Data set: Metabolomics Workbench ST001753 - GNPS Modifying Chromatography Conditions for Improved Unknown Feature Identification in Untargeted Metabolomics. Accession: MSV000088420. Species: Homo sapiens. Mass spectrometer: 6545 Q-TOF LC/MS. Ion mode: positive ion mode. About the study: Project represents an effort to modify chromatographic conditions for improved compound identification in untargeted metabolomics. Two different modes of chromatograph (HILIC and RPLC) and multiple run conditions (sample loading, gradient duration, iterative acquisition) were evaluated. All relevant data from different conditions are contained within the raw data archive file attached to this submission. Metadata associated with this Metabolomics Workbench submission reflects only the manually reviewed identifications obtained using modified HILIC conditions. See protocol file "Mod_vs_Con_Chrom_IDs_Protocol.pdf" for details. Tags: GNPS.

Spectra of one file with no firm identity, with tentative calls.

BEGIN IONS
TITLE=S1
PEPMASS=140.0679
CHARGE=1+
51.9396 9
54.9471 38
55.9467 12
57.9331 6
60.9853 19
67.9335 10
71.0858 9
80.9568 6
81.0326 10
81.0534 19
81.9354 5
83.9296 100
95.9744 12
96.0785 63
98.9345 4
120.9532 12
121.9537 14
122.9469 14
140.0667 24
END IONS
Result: Losses from the precursor: CO2 to 96.0785. Low-mass fragments fit 71.0858 C5H11+.

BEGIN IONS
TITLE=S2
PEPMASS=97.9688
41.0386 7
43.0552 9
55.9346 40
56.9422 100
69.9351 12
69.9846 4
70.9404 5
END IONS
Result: Likely inorganic or metal-containing ion. (p = 0.80)

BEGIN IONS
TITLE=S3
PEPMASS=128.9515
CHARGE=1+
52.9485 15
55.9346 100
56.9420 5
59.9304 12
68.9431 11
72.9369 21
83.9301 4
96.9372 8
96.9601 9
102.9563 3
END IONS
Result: Likely inorganic or metal-containing ion. (p = 0.80)

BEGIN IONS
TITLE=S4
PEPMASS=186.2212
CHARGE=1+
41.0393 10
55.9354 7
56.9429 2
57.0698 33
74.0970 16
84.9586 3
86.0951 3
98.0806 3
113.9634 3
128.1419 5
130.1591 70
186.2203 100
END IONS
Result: Ion formula probably C12H28N+. The call may need more than this one scan. (p = 0.84).
Peak formulas, by exact mass: 186.2203 = precursor; 130.1591 = C8H20N+ (C4H8 lost); 74.0970 = C4H12N+ (C8H16 lost); 57.0698 = C4H9+ (C8H19N lost); 41.0393 = C3H5+ (C9H23N lost)

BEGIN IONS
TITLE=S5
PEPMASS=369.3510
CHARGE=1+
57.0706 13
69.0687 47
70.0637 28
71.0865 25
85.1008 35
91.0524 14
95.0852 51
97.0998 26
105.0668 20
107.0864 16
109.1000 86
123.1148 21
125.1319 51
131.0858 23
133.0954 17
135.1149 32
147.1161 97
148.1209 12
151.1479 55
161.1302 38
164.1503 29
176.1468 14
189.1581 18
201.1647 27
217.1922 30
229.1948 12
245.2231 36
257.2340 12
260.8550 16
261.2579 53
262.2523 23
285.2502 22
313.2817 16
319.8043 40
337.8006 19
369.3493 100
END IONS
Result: Low-mass fragments fit 151.1479 C11H19+, 147.1161 C11H15+, 131.0858 C10H11+, 125.1319 C9H17+, 95.0852 C7H11+, 85.1008 C6H13+, 69.0687 C5H9+, 57.0706 C4H9+.

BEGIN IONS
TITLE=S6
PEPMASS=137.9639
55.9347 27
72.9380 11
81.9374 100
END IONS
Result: Likely inorganic or metal-containing ion. (p = 0.80)

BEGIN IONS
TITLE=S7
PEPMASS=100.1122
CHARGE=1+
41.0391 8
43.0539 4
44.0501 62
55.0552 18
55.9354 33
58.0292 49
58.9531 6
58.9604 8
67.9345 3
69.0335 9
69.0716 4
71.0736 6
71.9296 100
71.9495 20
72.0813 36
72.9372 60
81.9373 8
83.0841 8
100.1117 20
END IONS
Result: Ion C6H14N+, likely [M+H]+ of C6H13N; structure open. Some main peaks are unassigned, so the spectrum may be mixed.

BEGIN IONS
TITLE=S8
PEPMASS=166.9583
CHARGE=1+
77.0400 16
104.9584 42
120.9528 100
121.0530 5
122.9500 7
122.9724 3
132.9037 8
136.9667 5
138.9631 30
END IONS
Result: Likely inorganic or metal-containing ion. (p = 0.80)

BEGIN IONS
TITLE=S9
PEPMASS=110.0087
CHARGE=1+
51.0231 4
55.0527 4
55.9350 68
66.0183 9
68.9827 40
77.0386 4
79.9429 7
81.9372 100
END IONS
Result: Likely inorganic or metal-containing ion. (p = 0.80)

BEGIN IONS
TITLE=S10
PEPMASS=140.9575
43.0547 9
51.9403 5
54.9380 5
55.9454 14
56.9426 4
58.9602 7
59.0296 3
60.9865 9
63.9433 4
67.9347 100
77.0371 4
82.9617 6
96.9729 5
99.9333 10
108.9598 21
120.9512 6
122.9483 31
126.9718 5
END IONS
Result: Likely inorganic or metal-containing ion. (p = 0.80)

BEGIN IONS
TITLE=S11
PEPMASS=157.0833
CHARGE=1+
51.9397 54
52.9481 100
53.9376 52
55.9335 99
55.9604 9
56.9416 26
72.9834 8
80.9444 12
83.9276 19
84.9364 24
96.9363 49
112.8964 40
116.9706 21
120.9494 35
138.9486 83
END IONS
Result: Likely inorganic or metal-containing ion. (p = 0.80)

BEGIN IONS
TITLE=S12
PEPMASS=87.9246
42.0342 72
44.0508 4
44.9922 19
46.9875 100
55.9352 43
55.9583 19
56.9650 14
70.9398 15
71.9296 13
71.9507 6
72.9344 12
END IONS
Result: Likely inorganic or metal-containing ion. (p = 0.80)

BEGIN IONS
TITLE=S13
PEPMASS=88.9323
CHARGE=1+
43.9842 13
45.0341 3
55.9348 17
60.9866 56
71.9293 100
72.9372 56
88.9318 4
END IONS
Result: Likely inorganic or metal-containing ion. (p = 0.80)

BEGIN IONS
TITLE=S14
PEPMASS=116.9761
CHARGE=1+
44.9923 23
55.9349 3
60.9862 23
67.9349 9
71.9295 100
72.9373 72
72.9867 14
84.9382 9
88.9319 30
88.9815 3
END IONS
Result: Likely inorganic or metal-containing ion. (p = 0.80)

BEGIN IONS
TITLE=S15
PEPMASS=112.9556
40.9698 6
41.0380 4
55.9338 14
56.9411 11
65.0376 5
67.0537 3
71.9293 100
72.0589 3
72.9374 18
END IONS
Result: Likely inorganic or metal-containing ion. (p = 0.80)

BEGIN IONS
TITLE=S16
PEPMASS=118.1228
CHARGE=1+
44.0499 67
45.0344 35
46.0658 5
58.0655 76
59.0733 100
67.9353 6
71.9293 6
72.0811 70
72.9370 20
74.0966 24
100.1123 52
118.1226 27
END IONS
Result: Likely N,N-Diethylethanolamine, CCN(CC)CCO (C6H15NO, [M+H]+). (p = 0.80).
Ranked candidates for C6H15NO [M+H]+: N,N-Diethylethanolamine, CCN(CC)CCO (0.80); something else (0.20)
Peak formulas, by exact mass: 118.1226 = precursor; 100.1123 = C6H14N+ (H2O lost); 74.0966 = C4H12N+ (C2H4O lost); 72.0811 = C4H10N+ (C2H6O lost); 58.0655 = C3H8N+ (C3H8O lost); 46.0658 = C2H8N+ (C4H8O lost); 45.0344 = C2H5O+ (C4H11N lost); 44.0499 = C2H6N+ (C4H10O lost)
